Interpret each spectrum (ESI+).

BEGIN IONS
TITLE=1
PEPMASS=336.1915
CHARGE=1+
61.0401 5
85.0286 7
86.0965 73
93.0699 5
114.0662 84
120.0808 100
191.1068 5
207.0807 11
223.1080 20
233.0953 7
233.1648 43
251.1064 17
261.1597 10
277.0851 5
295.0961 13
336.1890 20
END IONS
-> Mass differences fit C2H5NO2 to 261.1597. Peaks explained: 120.0808 C8H10N+, 114.0662 C4H8N3O+. Tentatively Leu-Phe-Gly, CC(C)CC(N)C(=O)NC(Cc1ccccc1)C(=O)NCC(=O)O or a related isomer (C17H25N3O4, [M+H]+). Retention 183 s.
Ranked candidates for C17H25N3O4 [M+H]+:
  Leu-Phe-Gly, CC(C)CC(N)C(=O)NC(Cc1ccccc1)C(=O)NCC(=O)O 0.20
  something else 0.80

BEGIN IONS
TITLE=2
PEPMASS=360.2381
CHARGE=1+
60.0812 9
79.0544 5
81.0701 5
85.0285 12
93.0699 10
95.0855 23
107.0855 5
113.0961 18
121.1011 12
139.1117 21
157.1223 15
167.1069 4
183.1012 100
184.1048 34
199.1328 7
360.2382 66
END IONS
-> Best ion formula, uncertain: C18H34NO6+. Retention 183 s.

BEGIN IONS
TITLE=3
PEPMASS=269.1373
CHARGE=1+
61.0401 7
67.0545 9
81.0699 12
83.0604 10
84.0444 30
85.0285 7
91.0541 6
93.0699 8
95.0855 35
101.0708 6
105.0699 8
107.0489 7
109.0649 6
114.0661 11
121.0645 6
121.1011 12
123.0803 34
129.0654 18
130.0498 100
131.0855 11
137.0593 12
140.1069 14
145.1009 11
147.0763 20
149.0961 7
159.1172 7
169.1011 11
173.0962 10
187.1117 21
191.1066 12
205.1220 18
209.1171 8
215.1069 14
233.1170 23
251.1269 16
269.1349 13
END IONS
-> Mass differences fit H2O to 251.1269, 2 H2O to 233.1170, CH2O2 + H2O to 205.1220, C6H10O4 to 123.0803. Best ion formula, uncertain: C14H21O5+. This scan alone may not settle the call. Retention 184 s.

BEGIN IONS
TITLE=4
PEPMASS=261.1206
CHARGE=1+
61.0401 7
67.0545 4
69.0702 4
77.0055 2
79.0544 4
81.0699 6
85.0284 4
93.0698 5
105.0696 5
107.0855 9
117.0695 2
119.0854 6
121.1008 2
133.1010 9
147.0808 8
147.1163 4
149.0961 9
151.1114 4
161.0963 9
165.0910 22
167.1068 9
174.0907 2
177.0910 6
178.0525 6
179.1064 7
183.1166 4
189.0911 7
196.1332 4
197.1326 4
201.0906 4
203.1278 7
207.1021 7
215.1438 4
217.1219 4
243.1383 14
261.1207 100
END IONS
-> Ion C12H18N2NaO3+, likely [M+Na]+ of C12H18N2O3; structure open. Another ion of the same compound would help confirm this. Retention 185 s.

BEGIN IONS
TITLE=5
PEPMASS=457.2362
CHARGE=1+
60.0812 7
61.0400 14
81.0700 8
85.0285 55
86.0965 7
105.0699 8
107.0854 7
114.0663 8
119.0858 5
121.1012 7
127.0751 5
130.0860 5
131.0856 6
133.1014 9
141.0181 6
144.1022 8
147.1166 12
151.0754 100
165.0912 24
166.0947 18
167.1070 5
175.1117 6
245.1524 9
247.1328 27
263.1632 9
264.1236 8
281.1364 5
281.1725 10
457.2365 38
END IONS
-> Low-mass fragments fit 147.1166 C11H15+, 144.1022 C7H14NO2+, 133.1014 C10H13+, 114.0663 C4H8N3O+, 105.0699 C8H9+, 85.0285 C4H5O2+, 81.0700 C6H9+, 60.0812 C3H10N+. Often a marker: 85.0285 (the acylcarnitine marker); isomers are possible. Ranked ion formulas (unconfirmed): C22H37N2O6S+, score 0.23. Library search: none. Retention 185 s.

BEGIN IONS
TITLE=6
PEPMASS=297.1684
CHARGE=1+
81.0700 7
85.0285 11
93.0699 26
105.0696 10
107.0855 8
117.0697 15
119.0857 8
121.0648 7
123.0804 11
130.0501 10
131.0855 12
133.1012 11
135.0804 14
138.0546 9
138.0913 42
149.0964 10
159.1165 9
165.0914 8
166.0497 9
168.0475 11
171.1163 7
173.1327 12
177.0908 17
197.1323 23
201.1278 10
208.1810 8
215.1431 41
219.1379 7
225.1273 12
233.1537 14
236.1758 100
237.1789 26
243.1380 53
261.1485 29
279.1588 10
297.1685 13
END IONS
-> Mass differences fit H2O to 279.1588, 2 H2O to 261.1485, 3 H2O to 243.1380, CH2O2 + H2O to 233.1537. Best ion formula, uncertain: C16H25O5+. Another ion of the same compound would help confirm this. Retention 186 s.

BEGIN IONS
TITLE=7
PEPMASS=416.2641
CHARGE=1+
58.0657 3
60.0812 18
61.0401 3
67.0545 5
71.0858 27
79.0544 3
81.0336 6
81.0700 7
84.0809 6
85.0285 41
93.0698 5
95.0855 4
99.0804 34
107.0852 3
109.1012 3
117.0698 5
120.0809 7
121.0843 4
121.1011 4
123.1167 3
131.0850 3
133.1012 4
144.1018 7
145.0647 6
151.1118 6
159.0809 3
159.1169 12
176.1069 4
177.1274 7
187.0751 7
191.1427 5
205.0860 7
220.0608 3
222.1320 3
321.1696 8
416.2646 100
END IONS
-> Assigned ions: 99.0804 C6H11O+, 85.0285 C4H5O2+. A weak lead: CAR 14:2;O3, C21H37NO7, [M+H]+. Retention 187 s.

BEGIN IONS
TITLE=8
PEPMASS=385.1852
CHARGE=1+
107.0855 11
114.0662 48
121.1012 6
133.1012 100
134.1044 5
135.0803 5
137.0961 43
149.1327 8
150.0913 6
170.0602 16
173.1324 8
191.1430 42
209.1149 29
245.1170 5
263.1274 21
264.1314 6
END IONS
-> Main product ions: 191.1430 C13H19O+, 137.0961 C9H13O+, 133.1012 C10H13+. Ion C19H29O8+, likely [M+H]+ of C19H28O8; structure open. Retention 187 s.
Ranked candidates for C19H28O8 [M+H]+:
  CC1=CC(=O)CC(C)(C)C1C=CC(C)OC1OC(C(=O)O)C(O)C(O)C1O (in silico) 0.13
  something else 0.87

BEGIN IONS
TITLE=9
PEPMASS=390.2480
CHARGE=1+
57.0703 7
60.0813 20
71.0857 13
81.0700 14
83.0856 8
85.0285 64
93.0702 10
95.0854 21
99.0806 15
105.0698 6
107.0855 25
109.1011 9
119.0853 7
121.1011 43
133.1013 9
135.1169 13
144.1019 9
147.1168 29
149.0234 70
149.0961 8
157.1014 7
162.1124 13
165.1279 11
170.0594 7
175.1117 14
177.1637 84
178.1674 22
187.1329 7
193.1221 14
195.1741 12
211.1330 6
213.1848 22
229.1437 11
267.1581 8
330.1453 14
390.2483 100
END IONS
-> Fragment formulas: 177.1637 C13H21+, 149.0234 C8H5O3+, 147.1168 C11H15+, 121.1011 C9H13+, 107.0855 C8H11+, 85.0285 C4H5O2+. Best ion formula, uncertain: C19H36NO7+. Retention 188 s.

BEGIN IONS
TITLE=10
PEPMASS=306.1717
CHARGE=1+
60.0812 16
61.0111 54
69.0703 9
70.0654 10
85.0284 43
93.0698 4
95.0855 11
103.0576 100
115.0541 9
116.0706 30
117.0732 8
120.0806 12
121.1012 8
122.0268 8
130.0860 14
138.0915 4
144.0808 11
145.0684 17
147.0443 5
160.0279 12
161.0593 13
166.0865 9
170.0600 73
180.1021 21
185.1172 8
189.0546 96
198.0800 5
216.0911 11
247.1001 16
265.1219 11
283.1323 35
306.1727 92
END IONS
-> Low-mass fragments fit 144.0808 C10H10N+, 120.0806 C8H10N+, 116.0706 C5H10NO2+, 95.0855 C7H11+, 85.0284 C4H5O2+, 70.0654 C4H8N+, 69.0703 C5H9+, 60.0812 C3H10N+. Often a marker: 85.0284 (the acylcarnitine marker); isomers are possible. No formula scored well. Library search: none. Retention 189 s.

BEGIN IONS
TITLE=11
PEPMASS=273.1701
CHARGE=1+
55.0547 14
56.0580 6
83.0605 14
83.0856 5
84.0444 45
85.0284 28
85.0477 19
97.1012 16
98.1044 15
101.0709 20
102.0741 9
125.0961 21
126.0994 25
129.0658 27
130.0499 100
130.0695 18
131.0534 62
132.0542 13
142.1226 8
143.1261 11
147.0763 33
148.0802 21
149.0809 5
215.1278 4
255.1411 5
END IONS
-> Low-mass fragments fit 142.1226 C8H16NO+, 125.0961 C8H13O+, 101.0709 C4H9N2O+, 97.1012 C7H13+, 85.0284 C4H5O2+, 84.0444 C4H6NO+, 83.0605 C4H7N2+, 55.0547 C4H7+. Often a marker: 84.0444 (glutamate or glutamine fragment); isomers are possible. No formula scored well. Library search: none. Retention 189 s.

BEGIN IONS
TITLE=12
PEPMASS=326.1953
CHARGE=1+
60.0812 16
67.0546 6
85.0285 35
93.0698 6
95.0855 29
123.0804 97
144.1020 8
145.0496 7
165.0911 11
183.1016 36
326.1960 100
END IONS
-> Fragment formulas: 183.1016 C10H15O3+, 165.0911 C10H13O2+, 123.0804 C8H11O+, 95.0855 C7H11+, 85.0285 C4H5O2+, 60.0812 C3H10N+. A weak lead: CAR 10:3;O, C17H27NO5, [M+H]+. Retention 189 s.

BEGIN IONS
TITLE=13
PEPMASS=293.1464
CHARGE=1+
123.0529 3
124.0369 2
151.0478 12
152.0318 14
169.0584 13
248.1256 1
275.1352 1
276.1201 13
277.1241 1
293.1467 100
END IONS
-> Mass differences fit NH3 to 276.1201. Peaks explained: 169.0584 C5H10N2NaO3+, 152.0318 C5H7NNaO3+. A weak lead: FA 8:1 amide of glutamine, C13H22N2O4, [M+Na]+. Retention 189 s.

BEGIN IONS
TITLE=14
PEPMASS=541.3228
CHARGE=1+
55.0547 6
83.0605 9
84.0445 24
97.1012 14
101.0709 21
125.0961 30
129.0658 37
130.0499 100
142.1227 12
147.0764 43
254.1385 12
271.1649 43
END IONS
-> Best ion formula, uncertain: C26H45N4O8+. Retention 190 s.

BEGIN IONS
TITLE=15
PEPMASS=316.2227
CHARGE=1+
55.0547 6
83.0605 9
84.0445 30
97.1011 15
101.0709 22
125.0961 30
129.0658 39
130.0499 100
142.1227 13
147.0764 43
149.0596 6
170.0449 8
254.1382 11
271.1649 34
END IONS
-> Mass differences fit C2H7N to 271.1649. Fragments: 147.0764 C5H11N2O3+, 130.0499 C5H8NO3+. Ion C15H30N3O4+, likely [M+NH4]+ of C15H26N2O4; structure open. Class: Carboxylic acids and derivatives. Retention 190 s.

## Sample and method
Sample origin: Homo sapiens
Acquired on: Q Exactive
Study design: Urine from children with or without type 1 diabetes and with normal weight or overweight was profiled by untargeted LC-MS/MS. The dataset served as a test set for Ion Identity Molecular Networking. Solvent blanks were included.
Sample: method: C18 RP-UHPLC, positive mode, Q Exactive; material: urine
Data set: IIN - Seed Urine Data
